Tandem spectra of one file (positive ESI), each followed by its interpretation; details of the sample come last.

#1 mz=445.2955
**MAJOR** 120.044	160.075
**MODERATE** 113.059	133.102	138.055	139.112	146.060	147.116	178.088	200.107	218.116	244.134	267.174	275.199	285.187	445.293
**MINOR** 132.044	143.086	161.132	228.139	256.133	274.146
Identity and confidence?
Ion formula probably C27H41O5+. This scan alone may not settle the call. Much of the strong signal is not assigned to this ion. Eluted at 4.5 min.

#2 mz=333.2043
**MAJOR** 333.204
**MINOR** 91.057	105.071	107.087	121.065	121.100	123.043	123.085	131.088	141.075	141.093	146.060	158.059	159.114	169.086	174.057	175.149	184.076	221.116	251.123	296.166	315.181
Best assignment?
Formula: undetermined. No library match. Eluted at 4.5 min.

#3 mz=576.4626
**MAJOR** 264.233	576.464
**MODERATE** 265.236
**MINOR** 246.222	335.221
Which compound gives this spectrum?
Candidate ion formulas, none certain: C35H62NO5+ (80% of fragment height). If C35H62NO5+: fragment formulas: 335.221 C20H31O4+, 264.233 C17H30NO+, 246.222 C17H28N+. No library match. Eluted at 4.5 min.

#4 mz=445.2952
**MAJOR** 267.175 [C19H23O+]
**MODERATE** 120.044	160.075	200.107	268.178	443.280
**MINOR** 138.055	146.062	173.097	178.086	218.118	256.134	265.158	269.188	274.143	285.188	287.200 [C19H27O2+]	292.155	369.242 [C24H33O3+ (loss of C3H8O2)]	427.284 [C27H39O4+ (loss of H2O)]
What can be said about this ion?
Likely formula C27H40O5 ([M+H]+, ion C27H41O5+). Eluted at 4.6 min.

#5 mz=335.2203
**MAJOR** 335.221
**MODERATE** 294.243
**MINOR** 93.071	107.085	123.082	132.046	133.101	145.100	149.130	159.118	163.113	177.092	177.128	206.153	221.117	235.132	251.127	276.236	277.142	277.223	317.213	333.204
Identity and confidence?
Ion formula probably C18H32NaO4+. Eluted at 4.6 min.

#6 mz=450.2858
**MAJOR** 120.045 [C7H6NO+]
**MODERATE** 138.055 [C7H8NO2+]	202.123 [C13H16NO+]
**MINOR** 121.048	125.097 [C8H13O+]	146.060 [C9H8NO+]	220.133 [C13H18NO2+]	228.139 [C15H18NO+]	256.134	274.145 [C16H20NO3+]	292.156 [C16H22NO4+]
What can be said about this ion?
Likely formula C25H39NO6 ([M+H]+, ion C25H40NO6+). Eluted at 4.6 min.

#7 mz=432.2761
**MAJOR** 120.044 [C7H6NO+]
**MODERATE** 91.055 [C7H7+]	109.065 [C7H9O+]	121.101 [C9H13+]	177.128 [C12H17O+]	277.214
**MINOR** 97.066	101.061	121.050	123.079	125.096 [C8H13O+]	133.103	135.115	139.110	147.121	157.103	159.121	165.096	249.220	262.221	275.200 [C18H27O2+]	295.224
Which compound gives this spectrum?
Ion formula probably C25H38NO5+. Eluted at 4.7 min.

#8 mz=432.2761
**MAJOR** 120.044 [C7H6NO+]
**MODERATE** 97.067	109.067	121.051 [C4H9O4+]	133.100	230.117 [C14H16NO2+]
**MINOR** 95.085	99.082	119.086 [C9H11+]	123.080	125.059 [C7H9O2+]	146.103	147.118	153.128 [C10H17O+]	158.059	202.126	220.135 [C13H18NO2+]	256.171 [C17H22NO+]	275.201 [C18H27O2+]	277.216 [C18H29O2+]	284.131	306.173
What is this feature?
Ion formula probably C25H38NO5+. Eluted at 4.8 min.

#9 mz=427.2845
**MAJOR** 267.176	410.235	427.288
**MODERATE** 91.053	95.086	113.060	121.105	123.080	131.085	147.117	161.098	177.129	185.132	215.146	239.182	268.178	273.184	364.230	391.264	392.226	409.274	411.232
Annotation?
Losses from the precursor: H2O to 409.274, 2 H2O to 391.264. Low-mass fragments fit 147.117 C11H15+, 131.085 C10H11+. Formula: undetermined. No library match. Eluted at 4.9 min.

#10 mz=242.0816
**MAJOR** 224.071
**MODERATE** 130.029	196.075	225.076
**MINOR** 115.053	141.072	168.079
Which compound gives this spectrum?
Losses from the precursor: H2O to 224.071, CH2O2 to 196.075. Candidate ion formulas, none certain: C14H12NO3+ (48% of fragment height). The first would be C14H11NO3 as [M+H]+. If C14H12NO3+: peaks explained: 224.071 C14H10NO2+, 196.075 C13H10NO+. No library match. Eluted at 4.9 min.

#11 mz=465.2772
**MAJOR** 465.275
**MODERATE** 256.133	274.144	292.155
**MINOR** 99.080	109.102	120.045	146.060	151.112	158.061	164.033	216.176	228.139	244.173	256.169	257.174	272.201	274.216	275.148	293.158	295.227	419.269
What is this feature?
Low-mass fragments fit 151.112 C10H15O+, 109.102 C8H13+. Formula: undetermined. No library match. Eluted at 5.1 min.

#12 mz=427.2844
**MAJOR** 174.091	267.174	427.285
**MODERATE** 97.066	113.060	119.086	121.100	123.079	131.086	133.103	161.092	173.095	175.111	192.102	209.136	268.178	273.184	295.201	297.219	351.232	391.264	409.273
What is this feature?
Ion formula probably C27H39O4+. Eluted at 5.1 min.

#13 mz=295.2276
**MAJOR** 79.055 [C6H7+]	81.034 [C5H5O+]	81.070 [C6H9+]	93.070 [C7H9+]	95.049 [C6H7O+]	95.086 [C7H11+]	151.112 [C10H15O+]
**MODERATE** 83.050 [C5H7O+]	91.055 [C7H7+]	105.070 [C8H9+]	107.086 [C8H11+]	109.065 [C7H9O+]	109.101 [C8H13+]	119.086 [C9H11+]	133.102 [C10H13+]	147.117 [C11H15+]	153.128 [C10H17O+]	161.134	163.112 [C11H15O+]	165.128 [C11H17O+]	179.143 [C12H19O+]	277.218 [C18H29O2+ (loss of H2O)]
What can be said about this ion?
A weak lead: FA 18:3;O, C18H30O3, [M+H]+. Eluted at 5.2 min.

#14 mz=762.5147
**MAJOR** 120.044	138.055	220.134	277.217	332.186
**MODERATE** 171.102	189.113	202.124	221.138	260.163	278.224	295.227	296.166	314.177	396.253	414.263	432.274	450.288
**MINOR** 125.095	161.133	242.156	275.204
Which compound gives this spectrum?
Low-mass fragments fit 171.102 C9H15O3+, 161.133 C12H17+, 138.055 C7H8NO2+. Formula: undetermined. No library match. Eluted at 5.3 min.

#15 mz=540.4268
**MAJOR** 340.322 [C21H42NO2+]
**MODERATE** 123.117 [C9H15+]	283.264 [C18H35O2+]	341.325	540.426 [C31H58NO6+ (precursor)]
**MINOR** 102.091 [C5H12NO+]	284.267	366.336 [C23H44NO2+]
Best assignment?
Likely formula C31H57NO6 ([M+H]+, ion C31H58NO6+). Class: Fatty Acyls. Eluted at 5.3 min.
Structure candidates for C31H57NO6 [M+H]+, most likely first: 0.23 CCCCCCCCCCCCCCCC(=O)OCCN1C(C)(C)CC(OC(=O)CCC(=O)O)CC1(C)C (in silico); 0.77 not listed

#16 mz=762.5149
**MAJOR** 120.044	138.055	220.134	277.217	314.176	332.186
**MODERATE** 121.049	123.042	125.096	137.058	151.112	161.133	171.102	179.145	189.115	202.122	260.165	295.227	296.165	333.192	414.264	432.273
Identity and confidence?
Low-mass fragments fit 171.102 C9H15O3+, 161.133 C12H17+, 151.112 C10H15O+, 138.055 C7H8NO2+, 125.096 C8H13O+. Formula: undetermined. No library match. Eluted at 5.3 min.

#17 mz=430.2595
**MAJOR** 120.044 [C7H6NO+]	161.134	202.123 [C13H16NO+]	271.207 [C19H27O+]	293.213 [C18H29O3+]
**MODERATE** 121.100	123.080	138.056 [C7H8NO2+]	146.061	147.117 [C11H15+]	149.097 [C10H13O+]	149.132	158.060 [C10H8NO+]	220.131	242.119 [C15H16NO2+]	255.120	272.210	274.218 [C18H28NO+]	284.166 [C18H22NO2+]	294.215	355.265 [C24H35O2+ (loss of CHNO3)]	413.306
Annotation?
Ion formula probably C25H36NO5+. Eluted at 5.3 min.

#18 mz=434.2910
**MAJOR** 230.154 [C15H20NO+]
**MODERATE** 231.157	248.166 [C15H22NO2+]
**MINOR** 120.044 [C7H6NO+]	146.061 [C9H8NO+]	160.076 [C10H10NO+]	249.169
What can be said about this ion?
Ion formula probably C25H40NO5+. Eluted at 5.4 min.

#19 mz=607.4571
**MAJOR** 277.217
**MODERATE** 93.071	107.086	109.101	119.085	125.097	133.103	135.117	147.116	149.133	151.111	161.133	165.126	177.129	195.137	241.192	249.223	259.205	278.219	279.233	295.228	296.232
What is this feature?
Low-mass fragments fit 161.133 C12H17+, 149.133 C11H17+, 135.117 C10H15+, 125.097 C8H13O+, 119.085 C9H11+, 109.101 C8H13+, 107.086 C8H11+, 93.071 C7H9+. Formula: undetermined. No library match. Eluted at 5.5 min.

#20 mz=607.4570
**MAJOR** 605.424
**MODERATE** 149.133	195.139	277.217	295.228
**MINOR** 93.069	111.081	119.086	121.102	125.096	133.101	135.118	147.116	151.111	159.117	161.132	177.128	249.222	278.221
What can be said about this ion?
Low-mass fragments fit 161.132 C12H17+, 149.133 C11H17+, 133.101 C10H13+, 121.102 C9H13+. Formula: undetermined. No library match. Eluted at 5.5 min.

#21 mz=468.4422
**MAJOR** 311.295 [C20H39O2+]	368.353 [C23H46NO2+]	468.442 [C29H58NO3+ (precursor)]
**MODERATE** 102.091 [C5H12NO+]	312.299	328.323 [C20H42NO2+]	369.358
**MINOR** 85.065 [C5H9O+]	123.117 [C9H15+]
Which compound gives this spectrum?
[M+H]+ of C29H57NO3; a weak lead is CCCCCCCCCCCCCCCCCC(=O)OCCN1C(C)(C)CC(O)CC1(C)C or something close to it. Class: Fatty Acyls. Eluted at 5.5 min.
Structure candidates for C29H57NO3 [M+H]+, most likely first: 0.63 CCCCCCCCCCCCCCCCCC(=O)OCCN1C(C)(C)CC(O)CC1(C)C; 0.37 not listed

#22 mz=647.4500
**MAJOR** 647.448 [C36H64NaO8+ (precursor)]
**MODERATE** 335.220 [C18H32NaO4+]	645.434
**MINOR** 123.043	137.057 [C6H10NaO2+]	163.077	181.086 [C10H13O3+]	195.100 [C9H16NaO3+]	209.078 [C9H14NaO4+]	221.116 [C11H18NaO3+]	235.133 [C14H19O3+]	237.111 [C11H18NaO4+]	255.122 [C13H19O5+]	278.219	329.164	333.203 [C18H30NaO4+]	336.222	341.105	343.119	351.213	353.232	644.415
Annotation?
Ion formula probably C36H64NaO8+. Eluted at 5.5 min.

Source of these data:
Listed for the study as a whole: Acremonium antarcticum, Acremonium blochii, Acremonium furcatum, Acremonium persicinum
Mass spectrometer: impact HD
Preparation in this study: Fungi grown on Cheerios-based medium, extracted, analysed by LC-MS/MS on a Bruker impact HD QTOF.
Medium: Cheerios-based medium
Method: LC-MS/MS, Bruker impact HD
Study: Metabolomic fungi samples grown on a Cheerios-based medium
Tags: Metabolomic, fungi, Microbes, Cheerios
